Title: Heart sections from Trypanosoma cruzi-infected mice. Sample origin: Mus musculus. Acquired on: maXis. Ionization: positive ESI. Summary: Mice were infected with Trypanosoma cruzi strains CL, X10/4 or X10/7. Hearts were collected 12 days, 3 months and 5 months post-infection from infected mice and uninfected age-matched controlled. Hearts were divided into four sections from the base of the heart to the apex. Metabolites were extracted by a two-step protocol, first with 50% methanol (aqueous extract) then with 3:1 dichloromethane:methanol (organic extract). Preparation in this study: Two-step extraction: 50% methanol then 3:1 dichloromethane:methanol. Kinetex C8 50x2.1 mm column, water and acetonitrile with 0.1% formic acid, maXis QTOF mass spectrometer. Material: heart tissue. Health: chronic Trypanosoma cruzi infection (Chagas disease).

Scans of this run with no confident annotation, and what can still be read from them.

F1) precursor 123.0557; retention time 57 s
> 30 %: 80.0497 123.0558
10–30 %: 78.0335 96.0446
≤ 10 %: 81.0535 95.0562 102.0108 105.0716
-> [M+H]+ of C6H6N2O, probably Nicotinamide, NC(=O)c1cccnc1. Confidence 0.89.
Peak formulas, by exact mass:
123.0558 = precursor
96.0446 = C5H6NO+
80.0497 = C5H6N+
78.0335 = C5H4N+
Ranked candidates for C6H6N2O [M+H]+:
0.89 Nicotinamide, NC(=O)c1cccnc1
0.11 none of these

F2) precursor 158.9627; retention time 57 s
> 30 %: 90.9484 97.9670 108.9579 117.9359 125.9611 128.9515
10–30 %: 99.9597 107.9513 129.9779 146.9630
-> Likely inorganic or metal-containing ion. Confidence 0.80.

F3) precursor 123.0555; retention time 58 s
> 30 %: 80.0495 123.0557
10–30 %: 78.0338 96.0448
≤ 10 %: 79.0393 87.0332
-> [M+H]+ of C6H6N2O, probably Nicotinamide, NC(=O)c1cccnc1. Likely class: Pyridines and derivatives. Confidence 0.90.
Peak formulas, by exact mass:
123.0557 = precursor
96.0448 = C5H6NO+
80.0495 = C5H6N+
78.0338 = C5H4N+
Ranked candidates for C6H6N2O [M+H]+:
0.90 Nicotinamide, NC(=O)c1cccnc1
0.10 none of these

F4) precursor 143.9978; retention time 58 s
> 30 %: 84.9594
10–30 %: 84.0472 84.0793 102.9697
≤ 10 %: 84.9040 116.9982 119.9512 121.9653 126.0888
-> Likely inorganic or metal-containing ion. This scan alone may not settle the call. Confidence 0.68.

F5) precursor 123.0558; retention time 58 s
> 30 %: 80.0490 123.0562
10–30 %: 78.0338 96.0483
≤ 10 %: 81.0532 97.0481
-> [M+H]+ of C6H6N2O, probably Nicotinamide, NC(=O)c1cccnc1. Confidence 0.90.
Peak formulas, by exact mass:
123.0562 = precursor
80.0490 = C5H6N+
78.0338 = C5H4N+
Ranked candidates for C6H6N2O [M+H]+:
0.90 Nicotinamide, NC(=O)c1cccnc1
0.10 none of these

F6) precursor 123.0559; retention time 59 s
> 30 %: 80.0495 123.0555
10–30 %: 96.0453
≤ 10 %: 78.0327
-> [M+H]+ of C6H6N2O, probably Nicotinamide, NC(=O)c1cccnc1. Likely class: Pyridines and derivatives. Confidence 0.90.
Peak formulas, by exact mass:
123.0555 = precursor
96.0453 = C5H6NO+
80.0495 = C5H6N+
78.0327 = C5H4N+
Ranked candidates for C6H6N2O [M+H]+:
0.90 Nicotinamide, NC(=O)c1cccnc1
0.10 none of these

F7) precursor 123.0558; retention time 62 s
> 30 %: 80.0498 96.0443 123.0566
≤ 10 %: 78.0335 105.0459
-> [M+H]+ of C6H6N2O, probably Nicotinamide, NC(=O)c1cccnc1. Confidence 0.90.
Peak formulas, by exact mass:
123.0566 = precursor
105.0459 = C6H5N2+
96.0443 = C5H6NO+
80.0498 = C5H6N+
78.0335 = C5H4N+
Ranked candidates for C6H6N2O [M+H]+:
0.90 Nicotinamide, NC(=O)c1cccnc1
0.10 none of these

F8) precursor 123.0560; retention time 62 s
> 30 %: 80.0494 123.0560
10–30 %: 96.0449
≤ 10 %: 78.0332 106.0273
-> [M+H]+ of C6H6N2O, probably Nicotinamide, NC(=O)c1cccnc1. Confidence 0.90.
Peak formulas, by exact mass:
123.0560 = precursor
106.0273 = C6H4NO+
96.0449 = C5H6NO+
80.0494 = C5H6N+
78.0332 = C5H4N+
Ranked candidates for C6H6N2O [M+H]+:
0.90 Nicotinamide, NC(=O)c1cccnc1
0.10 none of these

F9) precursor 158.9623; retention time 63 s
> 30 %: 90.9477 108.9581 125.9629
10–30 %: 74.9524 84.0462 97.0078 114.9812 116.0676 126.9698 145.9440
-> Likely inorganic or metal-containing ion. This scan alone may not settle the call. Confidence 0.78.

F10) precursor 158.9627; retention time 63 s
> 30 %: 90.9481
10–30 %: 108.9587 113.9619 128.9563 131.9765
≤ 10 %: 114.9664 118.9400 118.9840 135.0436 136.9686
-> Likely inorganic or metal-containing ion. This scan alone may not settle the call. Confidence 0.71.

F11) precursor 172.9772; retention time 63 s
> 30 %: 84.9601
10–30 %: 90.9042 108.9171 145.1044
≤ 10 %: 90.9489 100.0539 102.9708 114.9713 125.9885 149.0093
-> Likely inorganic or metal-containing ion. This scan alone may not settle the call. Confidence 0.78.

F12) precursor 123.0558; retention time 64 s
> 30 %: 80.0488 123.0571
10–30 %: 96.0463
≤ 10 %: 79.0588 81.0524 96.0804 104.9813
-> Formula candidates: C6H7N2O+ (49% of fragment height). If right, neutral C6H6N2O, [M+H]+. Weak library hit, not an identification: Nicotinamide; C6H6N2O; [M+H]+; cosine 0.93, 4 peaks.

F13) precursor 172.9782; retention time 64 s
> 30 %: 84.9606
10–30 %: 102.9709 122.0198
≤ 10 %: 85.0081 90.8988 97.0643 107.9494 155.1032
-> Likely inorganic or metal-containing ion. This scan alone may not settle the call. Confidence 0.78.

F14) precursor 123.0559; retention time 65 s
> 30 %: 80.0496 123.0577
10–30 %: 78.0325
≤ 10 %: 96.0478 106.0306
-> Neutral losses: HNCO to 80.0496. Formula candidates: C6H7N2O+ (66% of fragment height). If right, neutral C6H6N2O, [M+H]+. If C6H7N2O+: fragment formulas: 80.0496 C5H6N+, 78.0325 C5H4N+. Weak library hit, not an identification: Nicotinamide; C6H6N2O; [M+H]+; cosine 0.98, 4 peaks.

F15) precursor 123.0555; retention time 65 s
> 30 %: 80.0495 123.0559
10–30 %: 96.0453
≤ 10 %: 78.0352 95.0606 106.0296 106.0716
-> [M+H]+ of C6H6N2O, probably Nicotinamide, NC(=O)c1cccnc1. Confidence 0.89.
Peak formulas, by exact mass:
123.0559 = precursor
106.0296 = C6H4NO+
96.0453 = C5H6NO+
95.0606 = C5H7N2+
80.0495 = C5H6N+
78.0352 = C5H4N+
Ranked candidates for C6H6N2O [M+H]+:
0.89 Nicotinamide, NC(=O)c1cccnc1
0.11 none of these

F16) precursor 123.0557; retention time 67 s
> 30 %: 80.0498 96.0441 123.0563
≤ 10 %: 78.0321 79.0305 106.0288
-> [M+H]+ of C6H6N2O, probably Nicotinamide, NC(=O)c1cccnc1. Confidence 0.90.
Peak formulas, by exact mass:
123.0563 = precursor
106.0288 = C6H4NO+
96.0441 = C5H6NO+
80.0498 = C5H6N+
79.0305 = C4H3N2+
Ranked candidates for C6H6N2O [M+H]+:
0.90 Nicotinamide, NC(=O)c1cccnc1
0.10 none of these

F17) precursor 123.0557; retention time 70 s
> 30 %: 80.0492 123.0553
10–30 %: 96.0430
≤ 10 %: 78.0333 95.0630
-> [M+H]+ of C6H6N2O, probably Nicotinamide, NC(=O)c1cccnc1. Confidence 0.89.
Peak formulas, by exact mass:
123.0553 = precursor
96.0430 = C5H6NO+
80.0492 = C5H6N+
78.0333 = C5H4N+
Ranked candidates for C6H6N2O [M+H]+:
0.89 Nicotinamide, NC(=O)c1cccnc1
0.11 none of these

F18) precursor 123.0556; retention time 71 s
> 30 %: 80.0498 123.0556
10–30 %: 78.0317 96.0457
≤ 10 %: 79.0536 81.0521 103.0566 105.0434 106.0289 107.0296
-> [M+H]+ of C6H6N2O, probably Nicotinamide, NC(=O)c1cccnc1. Confidence 0.90.
Peak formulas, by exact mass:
123.0556 = precursor
106.0289 = C6H4NO+
105.0434 = C6H5N2+
96.0457 = C5H6NO+
80.0498 = C5H6N+
Ranked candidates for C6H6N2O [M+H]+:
0.90 Nicotinamide, NC(=O)c1cccnc1
0.10 none of these

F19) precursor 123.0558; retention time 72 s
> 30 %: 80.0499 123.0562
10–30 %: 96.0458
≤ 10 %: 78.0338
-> [M+H]+ of C6H6N2O, probably Nicotinamide, NC(=O)c1cccnc1. Confidence 0.89.
Peak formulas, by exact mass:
123.0562 = precursor
96.0458 = C5H6NO+
80.0499 = C5H6N+
78.0338 = C5H4N+
Ranked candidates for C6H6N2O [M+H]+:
0.89 Nicotinamide, NC(=O)c1cccnc1
0.11 none of these

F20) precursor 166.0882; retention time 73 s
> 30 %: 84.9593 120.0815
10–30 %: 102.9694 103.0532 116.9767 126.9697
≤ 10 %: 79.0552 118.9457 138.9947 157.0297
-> Small ions: 120.0815 C8H10N+, 79.0552 C6H7+. No formula scored well. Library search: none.

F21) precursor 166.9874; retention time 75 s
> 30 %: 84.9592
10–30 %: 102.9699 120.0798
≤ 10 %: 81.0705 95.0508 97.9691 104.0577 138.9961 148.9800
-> Likely inorganic or metal-containing ion. Confidence 0.80.

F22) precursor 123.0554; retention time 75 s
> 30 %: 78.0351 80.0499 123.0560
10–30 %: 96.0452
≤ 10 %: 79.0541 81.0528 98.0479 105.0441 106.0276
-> [M+H]+ of C6H6N2O, probably Nicotinamide, NC(=O)c1cccnc1. Likely class: Pyridines and derivatives. Confidence 0.90.
Peak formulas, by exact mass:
123.0560 = precursor
106.0276 = C6H4NO+
105.0441 = C6H5N2+
96.0452 = C5H6NO+
80.0499 = C5H6N+
78.0351 = C5H4N+
Ranked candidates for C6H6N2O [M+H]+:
0.90 Nicotinamide, NC(=O)c1cccnc1
0.10 none of these

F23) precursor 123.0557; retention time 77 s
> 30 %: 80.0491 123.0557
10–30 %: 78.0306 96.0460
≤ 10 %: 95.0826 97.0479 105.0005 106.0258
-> [M+H]+ of C6H6N2O, probably Nicotinamide, NC(=O)c1cccnc1. Likely class: Pyridines and derivatives. Confidence 0.89.
Peak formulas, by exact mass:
123.0557 = precursor
96.0460 = C5H6NO+
80.0491 = C5H6N+
Ranked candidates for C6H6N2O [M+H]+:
0.89 Nicotinamide, NC(=O)c1cccnc1
0.11 none of these

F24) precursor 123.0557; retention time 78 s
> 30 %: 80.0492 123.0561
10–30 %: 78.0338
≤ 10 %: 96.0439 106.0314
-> [M+H]+ of C6H6N2O, probably Nicotinamide, NC(=O)c1cccnc1. Confidence 0.89.
Peak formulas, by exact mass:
123.0561 = precursor
96.0439 = C5H6NO+
80.0492 = C5H6N+
78.0338 = C5H4N+
Ranked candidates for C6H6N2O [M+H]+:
0.89 Nicotinamide, NC(=O)c1cccnc1
0.11 none of these

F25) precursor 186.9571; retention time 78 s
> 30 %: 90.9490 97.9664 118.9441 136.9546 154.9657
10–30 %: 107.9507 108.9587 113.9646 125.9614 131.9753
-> Likely inorganic or metal-containing ion. This scan alone may not settle the call. Confidence 0.78.

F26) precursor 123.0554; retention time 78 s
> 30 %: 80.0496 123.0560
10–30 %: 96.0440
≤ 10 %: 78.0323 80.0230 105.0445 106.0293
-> [M+H]+ of C6H6N2O, probably Nicotinamide, NC(=O)c1cccnc1. Confidence 0.89.
Peak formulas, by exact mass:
123.0560 = precursor
106.0293 = C6H4NO+
105.0445 = C6H5N2+
96.0440 = C5H6NO+
80.0496 = C5H6N+
78.0323 = C5H4N+
Ranked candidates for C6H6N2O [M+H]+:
0.89 Nicotinamide, NC(=O)c1cccnc1
0.11 none of these

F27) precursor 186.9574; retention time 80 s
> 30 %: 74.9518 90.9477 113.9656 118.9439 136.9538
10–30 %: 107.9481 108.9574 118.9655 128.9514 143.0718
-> Likely inorganic or metal-containing ion. Confidence 0.80.

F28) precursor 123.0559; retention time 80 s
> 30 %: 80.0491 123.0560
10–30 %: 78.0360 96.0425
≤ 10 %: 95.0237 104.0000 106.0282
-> [M+H]+ of C6H6N2O, probably Nicotinamide, NC(=O)c1cccnc1. This scan alone may not settle the call. Confidence 0.79.
Peak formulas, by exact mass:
123.0560 = precursor
106.0282 = C6H4NO+
95.0237 = C4H3N2O+
80.0491 = C5H6N+
Ranked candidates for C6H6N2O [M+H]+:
0.79 Nicotinamide, NC(=O)c1cccnc1
0.05 Isonicotinamide, NC(=O)c1ccncc1
0.16 none of these

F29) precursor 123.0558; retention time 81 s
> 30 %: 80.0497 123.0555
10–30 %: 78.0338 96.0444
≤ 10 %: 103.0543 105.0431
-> [M+H]+ of C6H6N2O, probably Nicotinamide, NC(=O)c1cccnc1. Confidence 0.90.
Peak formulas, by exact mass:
123.0555 = precursor
105.0431 = C6H5N2+
96.0444 = C5H6NO+
80.0497 = C5H6N+
78.0338 = C5H4N+
Ranked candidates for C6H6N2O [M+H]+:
0.90 Nicotinamide, NC(=O)c1cccnc1
0.10 none of these

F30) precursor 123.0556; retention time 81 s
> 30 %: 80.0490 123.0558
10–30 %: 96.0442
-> [M+H]+ of C6H6N2O, probably Nicotinamide, NC(=O)c1cccnc1. Confidence 0.89.
Peak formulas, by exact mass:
123.0558 = precursor
96.0442 = C5H6NO+
80.0490 = C5H6N+
Ranked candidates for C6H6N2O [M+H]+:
0.89 Nicotinamide, NC(=O)c1cccnc1
0.11 none of these

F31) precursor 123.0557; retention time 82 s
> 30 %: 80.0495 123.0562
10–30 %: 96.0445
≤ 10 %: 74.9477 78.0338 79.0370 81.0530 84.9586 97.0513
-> [M+H]+ of C6H6N2O, probably Nicotinamide, NC(=O)c1cccnc1. Likely class: Pyridines and derivatives. Confidence 0.89.
Peak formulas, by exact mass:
123.0562 = precursor
96.0445 = C5H6NO+
80.0495 = C5H6N+
78.0338 = C5H4N+
Ranked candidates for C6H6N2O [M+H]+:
0.89 Nicotinamide, NC(=O)c1cccnc1
0.11 none of these

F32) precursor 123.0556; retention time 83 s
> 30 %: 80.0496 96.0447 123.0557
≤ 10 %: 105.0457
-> [M+H]+ of C6H6N2O, probably Nicotinamide, NC(=O)c1cccnc1. Likely class: Pyridines and derivatives. Confidence 0.90.
Peak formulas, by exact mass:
123.0557 = precursor
105.0457 = C6H5N2+
96.0447 = C5H6NO+
80.0496 = C5H6N+
Ranked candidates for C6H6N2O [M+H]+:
0.90 Nicotinamide, NC(=O)c1cccnc1
0.10 none of these

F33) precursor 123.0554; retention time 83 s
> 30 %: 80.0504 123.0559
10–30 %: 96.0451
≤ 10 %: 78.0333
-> [M+H]+ of C6H6N2O, probably Nicotinamide, NC(=O)c1cccnc1. Likely class: Pyridines and derivatives. Confidence 0.89.
Peak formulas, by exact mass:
123.0559 = precursor
96.0451 = C5H6NO+
80.0504 = C5H6N+
78.0333 = C5H4N+
Ranked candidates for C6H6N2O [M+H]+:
0.89 Nicotinamide, NC(=O)c1cccnc1
0.11 none of these

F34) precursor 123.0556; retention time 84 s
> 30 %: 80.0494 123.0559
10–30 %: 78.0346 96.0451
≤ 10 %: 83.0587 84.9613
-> [M+H]+ of C6H6N2O, probably Nicotinamide, NC(=O)c1cccnc1. Confidence 0.89.
Peak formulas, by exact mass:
123.0559 = precursor
96.0451 = C5H6NO+
80.0494 = C5H6N+
78.0346 = C5H4N+
Ranked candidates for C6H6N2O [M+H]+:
0.89 Nicotinamide, NC(=O)c1cccnc1
0.11 none of these
